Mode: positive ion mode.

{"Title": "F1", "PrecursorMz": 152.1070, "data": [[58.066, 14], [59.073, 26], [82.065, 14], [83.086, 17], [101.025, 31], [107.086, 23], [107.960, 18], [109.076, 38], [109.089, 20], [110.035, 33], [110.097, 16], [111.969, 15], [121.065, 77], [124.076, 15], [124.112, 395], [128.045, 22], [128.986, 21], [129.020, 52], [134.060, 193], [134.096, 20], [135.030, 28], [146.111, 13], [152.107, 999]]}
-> Tentative composition C9H14NO+. Retention time: 0.4 min.
Peaks: 83.086 C6H11+ (C3H3NO lost); 107.086 C8H11+ (CH3NO lost); 121.065 C8H9O+ (CH5N lost); 124.112 C8H14N+ (CO lost); 134.096 C9H12N+ (H2O lost); 152.107 C9H14NO+ precursor

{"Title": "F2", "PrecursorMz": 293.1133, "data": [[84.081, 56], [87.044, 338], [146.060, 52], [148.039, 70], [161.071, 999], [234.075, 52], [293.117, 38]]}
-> Tentative composition C14H17N2O5+. Retention time: 0.5 min.
Peaks: 84.081 C5H10N+; 87.044 C4H7O2+; 146.060 C9H8NO+ (C5H9NO4 lost); 148.039 C8H6NO2+ (C6H11NO3 lost); 161.071 C9H9N2O+ (C5H8O4 lost); 234.075 C12H12NO4+ (C2H5NO lost)

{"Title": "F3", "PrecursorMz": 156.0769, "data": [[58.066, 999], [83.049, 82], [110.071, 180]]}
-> [M+H]+ of C6H9N3O2; best candidate, uncertain: histidine, NC(Cc1c[nH]cn1)C(=O)O. Retention time: 0.5 min.
Chance of each structure for C6H9N3O2 [M+H]+: histidine, NC(Cc1c[nH]cn1)C(=O)O (51%); none of these (49%)
Peaks: 58.066 C3H8N+ (C3H2N2O2 lost); 83.049 C5H7O+ (CH3N3O lost); 110.071 C5H8N3+ (CH2O2 lost)

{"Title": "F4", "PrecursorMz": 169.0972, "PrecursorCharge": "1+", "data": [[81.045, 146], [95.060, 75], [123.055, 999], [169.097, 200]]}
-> [M+H]+ of C8H12N2O2; best candidate, uncertain: ethyl 3-(1H-imidazol-4-yl)propanoate, CCOC(=O)CCc1c[nH]cn1. Retention time: 0.5 min.
Chance of each structure for C8H12N2O2 [M+H]+: ethyl 3-(1H-imidazol-4-yl)propanoate, CCOC(=O)CCc1c[nH]cn1 (69%); none of these (31%)
Peaks: 81.045 C4H5N2+ (C4H8O2 lost); 95.060 C5H7N2+ (C3H6O2 lost); 123.055 C6H7N2O+ (C2H6O lost); 169.097 C8H13N2O2+ precursor

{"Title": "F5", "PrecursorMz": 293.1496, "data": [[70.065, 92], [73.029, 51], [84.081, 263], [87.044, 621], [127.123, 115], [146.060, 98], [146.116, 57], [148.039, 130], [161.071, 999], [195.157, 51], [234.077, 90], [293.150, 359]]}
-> Likely formula C15H21N2O4 ([M]+, ion C15H21N2O4+). This scan alone may not settle the call. Retention time: 0.5 min.
Chance of each structure for C15H21N2O4 [M]+: C[N+](C)(C)CCOC(=O)CC1(O)C(=O)Nc2ccccc21 (in silico) (16%); none of these (84%)
Peaks: 70.065 C4H8N+; 73.029 C3H5O2+; 84.081 C5H10N+; 87.044 C4H7O2+; 127.123 C7H15N2+ (C8H6O4 lost); 146.060 C9H8NO+ (C6H13NO3 lost); 148.039 C8H6NO2+ (C7H15NO2 lost); 161.071 C9H9N2O+ (C6H12O3 lost); 234.077 C12H12NO4+ (C3H9N lost); 293.150 C15H21N2O4+ precursor

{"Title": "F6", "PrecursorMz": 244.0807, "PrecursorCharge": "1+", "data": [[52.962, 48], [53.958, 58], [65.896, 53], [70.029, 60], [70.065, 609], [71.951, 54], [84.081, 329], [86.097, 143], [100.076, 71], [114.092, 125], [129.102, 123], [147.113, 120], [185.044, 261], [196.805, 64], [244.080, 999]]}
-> Small ions: 114.092 C6H12NO+, 100.076 C5H10NO+, 86.097 C5H12N+, 84.081 C5H10N+, 70.065 C4H8N+. Possible markers: 86.097 (leucine or isoleucine immonium), 84.081 (lysine or pipecolate immonium), 70.065 (proline immonium). No confident formula. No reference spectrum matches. Retention time: 0.5 min.

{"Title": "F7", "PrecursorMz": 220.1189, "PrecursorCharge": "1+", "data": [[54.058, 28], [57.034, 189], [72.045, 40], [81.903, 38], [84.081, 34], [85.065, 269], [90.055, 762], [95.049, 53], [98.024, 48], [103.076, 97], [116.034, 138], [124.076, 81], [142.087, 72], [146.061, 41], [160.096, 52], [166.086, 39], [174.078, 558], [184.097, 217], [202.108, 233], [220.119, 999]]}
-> [M+H]+ of C9H17NO5; a weak lead is pantothenic acid, CC(C)(CO)C(O)C(=O)NCCC(=O)O or something close to it. Retention time: 0.5 min.
Chance of each structure for C9H17NO5 [M+H]+: pantothenic acid, CC(C)(CO)C(O)C(=O)NCCC(=O)O (21%); none of these (79%)
Peaks: 57.034 C3H5O+ (C6H13NO4 lost); 72.045 C3H6NO+ (C6H12O4 lost); 84.081 C5H10N+ (C4H8O5 lost); 85.065 C5H9O+ (C4H9NO4 lost); 90.055 C3H8NO2+ (C6H10O3 lost); 95.049 C6H7O+ (C3H11NO4 lost); 98.024 C4H4NO2+ (C5H14O3 lost); 103.076 C5H11O2+ (C4H7NO3 lost); 116.034 C4H6NO3+ (C5H12O2 lost); 124.076 C7H10NO+ (C2H8O4 lost); 142.087 C7H12NO2+ (C2H6O3 lost); 160.096 C7H14NO3+ (C2H4O2 lost); 166.086 C9H12NO2+ (3 H2O lost); 184.097 C9H14NO3+ (2 H2O lost); 202.108 C9H16NO4+ (H2O lost); 220.119 C9H18NO5+ precursor

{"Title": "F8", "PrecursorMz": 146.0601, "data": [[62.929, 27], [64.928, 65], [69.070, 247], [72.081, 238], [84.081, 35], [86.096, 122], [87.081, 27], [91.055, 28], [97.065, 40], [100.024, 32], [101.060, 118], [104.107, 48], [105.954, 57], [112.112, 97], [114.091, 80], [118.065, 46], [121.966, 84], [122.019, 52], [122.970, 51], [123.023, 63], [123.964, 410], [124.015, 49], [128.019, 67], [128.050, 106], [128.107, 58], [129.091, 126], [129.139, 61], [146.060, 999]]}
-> Tentative composition C9H8NO+. Some main peaks are unassigned, so the spectrum may be mixed. Retention time: 0.5 min.

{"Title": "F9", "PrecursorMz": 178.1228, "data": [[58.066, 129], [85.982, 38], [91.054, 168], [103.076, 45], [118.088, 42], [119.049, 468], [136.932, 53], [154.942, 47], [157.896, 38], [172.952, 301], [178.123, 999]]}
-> Tentative composition C11H16NO+. Retention time: 0.6 min.
Chance of each structure for C11H16NO [M]+: trimethyl(phenacyl)azanium, C[N+](C)(C)CC(=O)c1ccccc1 (10%); (2-formylphenyl)methyl-trimethylazanium, C[N+](C)(C)Cc1ccccc1C=O (8%); [(E)-2-(4-hydroxyphenyl)ethenyl]-trimethylazanium, C[N+](C)(C)C=Cc1ccc(O)cc1 (8%); trimethyl-(4-methylbenzoyl)azanium, Cc1ccc(C(=O)[N+](C)(C)C)cc1 (4%); none of these (70%)
Peaks: 58.066 C3H8N+ (C8H8O lost); 91.054 C7H7+ (C4H9NO lost); 119.049 C8H7O+ (C3H9N lost); 178.123 C11H16NO+ precursor

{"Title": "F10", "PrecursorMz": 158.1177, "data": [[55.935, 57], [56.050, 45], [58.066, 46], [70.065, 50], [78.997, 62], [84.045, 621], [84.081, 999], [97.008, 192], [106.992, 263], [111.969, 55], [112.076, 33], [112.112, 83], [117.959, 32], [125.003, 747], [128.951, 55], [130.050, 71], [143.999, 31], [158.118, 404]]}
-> Tentative composition C8H16NO2+. This scan alone may not settle the call. Retention time: 0.6 min.
Peaks: 56.050 C3H6N+ (C5H10O2 lost); 58.066 C3H8N+ (C5H8O2 lost); 70.065 C4H8N+ (C4H8O2 lost); 84.045 C4H6NO+ (C4H10O lost); 84.081 C5H10N+ (C3H6O2 lost); 112.112 C7H14N+ (CH2O2 lost); 158.118 C8H16NO2+ precursor

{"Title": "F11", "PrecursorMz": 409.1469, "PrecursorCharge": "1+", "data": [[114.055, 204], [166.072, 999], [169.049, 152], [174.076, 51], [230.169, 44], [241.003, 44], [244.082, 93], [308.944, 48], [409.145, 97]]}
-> Small ions: 169.049 C8H9O4+, 166.072 C6H8N5O+, 114.055 C5H8NO2+. Candidate ion formulas, none certain: C16H21N6O7+ 0.09. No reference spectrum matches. Retention time: 0.6 min.

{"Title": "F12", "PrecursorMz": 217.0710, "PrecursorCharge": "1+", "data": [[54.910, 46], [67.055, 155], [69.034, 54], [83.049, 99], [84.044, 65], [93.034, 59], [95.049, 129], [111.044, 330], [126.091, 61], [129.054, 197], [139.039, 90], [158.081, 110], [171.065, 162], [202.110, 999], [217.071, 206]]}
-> Composition C9H13O6+; not identified further. This scan alone may not settle the call. Retention time: 0.6 min.

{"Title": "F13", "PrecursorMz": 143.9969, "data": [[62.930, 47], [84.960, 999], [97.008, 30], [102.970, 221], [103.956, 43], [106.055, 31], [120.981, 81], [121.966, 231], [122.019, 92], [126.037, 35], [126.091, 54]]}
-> Likely inorganic or metal-containing ion. Retention time: 0.6 min.

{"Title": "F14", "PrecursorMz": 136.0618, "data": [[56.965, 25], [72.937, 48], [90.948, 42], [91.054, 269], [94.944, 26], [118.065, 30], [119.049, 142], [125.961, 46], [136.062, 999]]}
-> Composition C5H6N5+; not identified further. Retention time: 0.6 min.

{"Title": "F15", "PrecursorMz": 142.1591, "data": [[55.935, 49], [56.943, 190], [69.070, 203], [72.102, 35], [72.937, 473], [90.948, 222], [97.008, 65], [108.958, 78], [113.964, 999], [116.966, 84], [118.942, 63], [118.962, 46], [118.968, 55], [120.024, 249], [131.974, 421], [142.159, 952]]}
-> Composition C9H20N+; not identified further. Some main peaks are unassigned, so the spectrum may be mixed. Retention time: 0.7 min.

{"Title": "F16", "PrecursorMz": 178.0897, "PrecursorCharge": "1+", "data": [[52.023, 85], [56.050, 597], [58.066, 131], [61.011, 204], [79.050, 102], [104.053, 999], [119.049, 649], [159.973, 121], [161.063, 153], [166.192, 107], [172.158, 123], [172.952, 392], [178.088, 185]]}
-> [M+H]+ of C7H15NO2S; best candidate, uncertain: Methionine ethyl ester, CCOC(=O)C(N)CCSC. The call may need more than this one scan. Retention time: 0.8 min.
Chance of each structure for C7H15NO2S [M+H]+: Methionine ethyl ester, CCOC(=O)C(N)CCSC (53%); none of these (47%)
Peaks: 56.050 C3H6N+ (C4H10O2S lost); 58.066 C3H8N+ (C4H8O2S lost); 61.011 C2H5S+ (C5H11NO2 lost); 104.053 C4H10NS+ (C3H6O2 lost); 161.063 C7H13O2S+ (NH3 lost); 178.088 C7H16NO2S+ precursor

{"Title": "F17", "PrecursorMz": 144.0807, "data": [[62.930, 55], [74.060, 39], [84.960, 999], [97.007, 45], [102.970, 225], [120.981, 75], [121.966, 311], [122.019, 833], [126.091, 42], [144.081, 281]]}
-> Tentative composition C10H10N+. This scan alone may not settle the call. Some main peaks are unassigned, so the spectrum may be mixed. Retention time: 0.8 min.

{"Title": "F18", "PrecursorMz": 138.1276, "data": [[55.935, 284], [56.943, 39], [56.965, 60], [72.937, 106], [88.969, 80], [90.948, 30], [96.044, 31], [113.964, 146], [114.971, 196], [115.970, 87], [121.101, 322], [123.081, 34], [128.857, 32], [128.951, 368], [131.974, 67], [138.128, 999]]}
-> Composition C9H16N+; not identified further. This scan alone may not settle the call. Retention time: 0.9 min.

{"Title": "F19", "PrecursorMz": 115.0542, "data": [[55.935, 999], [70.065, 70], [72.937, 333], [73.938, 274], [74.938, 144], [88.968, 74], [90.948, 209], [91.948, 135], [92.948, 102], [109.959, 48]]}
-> Likely inorganic or metal-containing ion. Retention time: 0.9 min.

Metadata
Source given for the study: environmental samples
Instrument: Q Exactive
This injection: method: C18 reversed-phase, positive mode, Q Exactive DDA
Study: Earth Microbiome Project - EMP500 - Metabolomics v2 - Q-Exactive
